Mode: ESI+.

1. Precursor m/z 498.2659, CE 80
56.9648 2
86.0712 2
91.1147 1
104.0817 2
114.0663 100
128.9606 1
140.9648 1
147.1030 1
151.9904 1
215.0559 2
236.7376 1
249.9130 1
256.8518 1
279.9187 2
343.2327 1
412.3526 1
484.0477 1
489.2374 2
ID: Low-mass fragments fit 114.0663 C4H8N3O+. Tentative formulas, best first: C20H40N3O11+ (46% of fragment height). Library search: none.

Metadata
Species named by the depositors: Homo sapiens
Project: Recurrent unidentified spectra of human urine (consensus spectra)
